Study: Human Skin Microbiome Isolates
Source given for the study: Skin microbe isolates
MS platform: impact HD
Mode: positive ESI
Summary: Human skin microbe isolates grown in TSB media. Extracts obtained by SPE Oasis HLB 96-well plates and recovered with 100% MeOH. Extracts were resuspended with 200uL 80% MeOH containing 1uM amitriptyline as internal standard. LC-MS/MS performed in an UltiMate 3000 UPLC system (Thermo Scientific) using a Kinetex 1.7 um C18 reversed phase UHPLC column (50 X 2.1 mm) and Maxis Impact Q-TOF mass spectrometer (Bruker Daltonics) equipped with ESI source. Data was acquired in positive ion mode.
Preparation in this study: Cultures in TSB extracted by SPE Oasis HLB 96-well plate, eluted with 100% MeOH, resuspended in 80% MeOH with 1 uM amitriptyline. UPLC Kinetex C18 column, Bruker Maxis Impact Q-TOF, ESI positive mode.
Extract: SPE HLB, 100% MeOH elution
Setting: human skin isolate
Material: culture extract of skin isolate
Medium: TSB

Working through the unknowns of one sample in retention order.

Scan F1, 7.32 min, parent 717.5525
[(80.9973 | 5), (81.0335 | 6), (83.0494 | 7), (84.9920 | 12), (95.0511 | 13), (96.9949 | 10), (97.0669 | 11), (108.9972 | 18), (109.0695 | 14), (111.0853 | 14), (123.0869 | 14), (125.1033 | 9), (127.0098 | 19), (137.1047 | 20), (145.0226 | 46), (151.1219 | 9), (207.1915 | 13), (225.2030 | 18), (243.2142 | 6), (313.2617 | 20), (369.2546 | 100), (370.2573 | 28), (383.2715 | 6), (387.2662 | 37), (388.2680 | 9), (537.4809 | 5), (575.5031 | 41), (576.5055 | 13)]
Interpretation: By mass alone: 83.0494 C5H7O+, 81.0335 C5H5O+.

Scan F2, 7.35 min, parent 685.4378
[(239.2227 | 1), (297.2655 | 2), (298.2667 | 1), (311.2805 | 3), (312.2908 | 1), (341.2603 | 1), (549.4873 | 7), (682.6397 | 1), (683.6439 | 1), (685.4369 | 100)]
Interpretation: Tentative composition C37H67O7P2+. A better scan would help confirm this.

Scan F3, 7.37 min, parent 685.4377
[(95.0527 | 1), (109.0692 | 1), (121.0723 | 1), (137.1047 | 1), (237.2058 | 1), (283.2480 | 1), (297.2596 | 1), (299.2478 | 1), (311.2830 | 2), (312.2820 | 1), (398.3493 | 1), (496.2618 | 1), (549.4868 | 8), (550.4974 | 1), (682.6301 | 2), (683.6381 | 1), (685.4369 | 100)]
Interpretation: Tentative composition C37H67O7P2+. A better scan would help confirm this. Confidence 0.86.
Annotated peaks: 312.2820 C23H36+• | 549.4868 C35H65O4+ (loss of C2H2O3P2) | 685.4369 precursor

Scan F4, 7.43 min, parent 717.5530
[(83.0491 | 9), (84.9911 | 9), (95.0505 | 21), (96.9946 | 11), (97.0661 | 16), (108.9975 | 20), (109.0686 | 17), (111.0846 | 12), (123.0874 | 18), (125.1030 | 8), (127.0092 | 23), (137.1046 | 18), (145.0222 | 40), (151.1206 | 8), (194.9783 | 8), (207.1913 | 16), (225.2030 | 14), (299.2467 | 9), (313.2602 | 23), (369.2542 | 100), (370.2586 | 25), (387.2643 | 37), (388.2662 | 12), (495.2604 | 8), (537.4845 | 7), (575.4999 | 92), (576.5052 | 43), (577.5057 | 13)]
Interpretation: By mass alone: 83.0491 C5H7O+.

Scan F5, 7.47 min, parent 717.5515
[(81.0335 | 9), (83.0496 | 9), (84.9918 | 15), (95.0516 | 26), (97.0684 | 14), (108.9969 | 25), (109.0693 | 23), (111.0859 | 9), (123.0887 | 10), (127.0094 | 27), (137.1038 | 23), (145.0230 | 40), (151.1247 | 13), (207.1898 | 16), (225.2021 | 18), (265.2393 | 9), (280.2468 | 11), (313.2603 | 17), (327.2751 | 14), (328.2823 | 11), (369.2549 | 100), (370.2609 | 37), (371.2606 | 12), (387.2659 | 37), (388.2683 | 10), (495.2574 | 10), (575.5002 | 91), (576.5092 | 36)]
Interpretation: By mass alone: 83.0496 C5H7O+, 81.0335 C5H5O+.

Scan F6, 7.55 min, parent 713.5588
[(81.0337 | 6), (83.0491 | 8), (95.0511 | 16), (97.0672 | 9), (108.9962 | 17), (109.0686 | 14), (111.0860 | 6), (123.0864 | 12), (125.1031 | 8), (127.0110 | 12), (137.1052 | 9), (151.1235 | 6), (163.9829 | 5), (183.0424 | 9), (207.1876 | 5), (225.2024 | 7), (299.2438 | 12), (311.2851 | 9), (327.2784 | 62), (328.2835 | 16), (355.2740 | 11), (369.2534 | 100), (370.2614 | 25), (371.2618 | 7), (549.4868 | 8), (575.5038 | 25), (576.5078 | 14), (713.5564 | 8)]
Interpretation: By mass alone: 151.1235 C9H15N2+, 83.0491 C5H7O+, 81.0337 C5H5O+.

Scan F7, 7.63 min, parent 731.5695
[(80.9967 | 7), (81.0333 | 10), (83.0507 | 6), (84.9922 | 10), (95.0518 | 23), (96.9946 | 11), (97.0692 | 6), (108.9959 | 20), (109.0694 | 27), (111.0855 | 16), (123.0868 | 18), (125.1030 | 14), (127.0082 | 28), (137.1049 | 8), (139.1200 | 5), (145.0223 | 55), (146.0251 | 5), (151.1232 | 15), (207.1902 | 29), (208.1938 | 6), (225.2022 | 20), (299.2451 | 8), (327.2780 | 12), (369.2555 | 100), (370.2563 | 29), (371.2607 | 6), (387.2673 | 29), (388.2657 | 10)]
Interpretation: By mass alone: 151.1232 C9H15N2+, 81.0333 C5H5O+.

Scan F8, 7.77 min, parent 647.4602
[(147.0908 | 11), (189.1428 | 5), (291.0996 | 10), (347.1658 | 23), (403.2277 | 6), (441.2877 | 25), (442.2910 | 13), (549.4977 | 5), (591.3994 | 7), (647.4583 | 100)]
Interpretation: Composition C42H64O3P+; not identified further. A better scan would help confirm this.

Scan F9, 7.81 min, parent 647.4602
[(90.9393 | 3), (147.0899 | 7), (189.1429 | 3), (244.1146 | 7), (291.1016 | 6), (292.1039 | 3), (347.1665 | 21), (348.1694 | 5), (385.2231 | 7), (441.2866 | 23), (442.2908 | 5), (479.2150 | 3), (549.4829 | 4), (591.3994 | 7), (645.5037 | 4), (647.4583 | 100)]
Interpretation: Composition C42H64O3P+; not identified further. A better scan would help confirm this.

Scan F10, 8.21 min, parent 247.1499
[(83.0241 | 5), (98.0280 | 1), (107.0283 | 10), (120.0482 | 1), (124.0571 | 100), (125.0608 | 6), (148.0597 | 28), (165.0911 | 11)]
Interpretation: Unassigned.

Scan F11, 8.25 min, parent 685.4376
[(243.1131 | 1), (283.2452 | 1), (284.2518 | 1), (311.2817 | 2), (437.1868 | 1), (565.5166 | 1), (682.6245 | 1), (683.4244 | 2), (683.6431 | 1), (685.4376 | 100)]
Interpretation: Composition C42H63NaO4P+; not identified further. This ion alone may not settle the call.

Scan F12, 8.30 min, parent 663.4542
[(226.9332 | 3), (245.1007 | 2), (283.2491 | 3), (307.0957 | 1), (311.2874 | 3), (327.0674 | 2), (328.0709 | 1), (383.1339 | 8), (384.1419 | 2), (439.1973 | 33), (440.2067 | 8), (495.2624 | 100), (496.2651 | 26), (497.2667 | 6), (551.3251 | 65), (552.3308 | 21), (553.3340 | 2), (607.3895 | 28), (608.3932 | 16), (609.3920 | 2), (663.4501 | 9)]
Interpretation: Composition C42H64O4P+; not identified further. A better scan would help confirm this.

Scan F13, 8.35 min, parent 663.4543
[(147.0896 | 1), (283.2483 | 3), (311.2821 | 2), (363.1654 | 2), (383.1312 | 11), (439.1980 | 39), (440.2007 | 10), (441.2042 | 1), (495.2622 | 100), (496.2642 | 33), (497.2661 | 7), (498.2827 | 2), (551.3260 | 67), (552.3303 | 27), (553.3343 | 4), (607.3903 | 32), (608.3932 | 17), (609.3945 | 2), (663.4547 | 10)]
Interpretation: Composition C42H64O4P+; not identified further. A better scan would help confirm this.

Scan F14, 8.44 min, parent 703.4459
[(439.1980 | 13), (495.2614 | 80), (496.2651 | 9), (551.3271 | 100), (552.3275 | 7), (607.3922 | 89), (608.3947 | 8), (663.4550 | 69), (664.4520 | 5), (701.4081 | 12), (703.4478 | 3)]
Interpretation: Tentative composition C42H65NaO5P+. Confidence 0.87.
Annotated peaks: 607.3922 C38H56O4P+ (loss of C4H9NaO) | 663.4550 C42H64O4P+ (loss of HNaO) | 703.4478 precursor

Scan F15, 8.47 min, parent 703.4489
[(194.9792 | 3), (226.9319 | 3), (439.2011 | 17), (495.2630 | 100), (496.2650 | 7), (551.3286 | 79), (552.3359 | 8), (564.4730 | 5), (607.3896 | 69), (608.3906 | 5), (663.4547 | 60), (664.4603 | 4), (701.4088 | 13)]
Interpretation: Tentative composition C42H65NaO5P+. Confidence 0.87.
Annotated peaks: 439.2011 C24H33NaO4P+ | 495.2630 C28H41NaO4P+ | 551.3286 C34H48O4P+ (loss of C8H17NaO) | 663.4547 C42H64O4P+ (loss of HNaO)

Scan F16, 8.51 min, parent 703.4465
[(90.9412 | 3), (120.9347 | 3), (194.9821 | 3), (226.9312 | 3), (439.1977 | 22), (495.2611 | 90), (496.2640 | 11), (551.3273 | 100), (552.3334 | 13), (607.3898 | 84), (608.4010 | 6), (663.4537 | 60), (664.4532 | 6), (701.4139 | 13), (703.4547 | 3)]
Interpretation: Tentative composition C42H65NaO5P+. Confidence 0.87.
Annotated peaks: 663.4537 C42H64O4P+ (loss of HNaO)

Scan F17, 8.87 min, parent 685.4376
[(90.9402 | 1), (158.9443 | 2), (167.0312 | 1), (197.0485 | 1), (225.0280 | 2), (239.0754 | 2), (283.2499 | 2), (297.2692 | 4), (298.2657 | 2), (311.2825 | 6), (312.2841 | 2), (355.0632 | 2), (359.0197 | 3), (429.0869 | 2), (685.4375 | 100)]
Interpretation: Composition C42H63NaO4P+; not identified further. This ion alone may not settle the call.

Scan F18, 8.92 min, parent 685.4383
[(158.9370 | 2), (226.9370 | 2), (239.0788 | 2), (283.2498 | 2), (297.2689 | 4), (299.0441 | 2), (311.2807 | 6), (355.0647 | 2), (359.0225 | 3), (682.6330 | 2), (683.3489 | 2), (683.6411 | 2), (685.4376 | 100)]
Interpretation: Tentative composition C42H63NaO4P+. This ion alone may not settle the call.

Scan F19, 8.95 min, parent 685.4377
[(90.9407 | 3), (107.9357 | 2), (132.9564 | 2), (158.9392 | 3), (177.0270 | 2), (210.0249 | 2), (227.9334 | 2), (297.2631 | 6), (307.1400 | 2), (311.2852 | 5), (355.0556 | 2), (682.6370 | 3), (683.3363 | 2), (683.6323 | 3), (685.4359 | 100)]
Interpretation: Tentative composition C42H63NaO4P+. This ion alone may not settle the call.
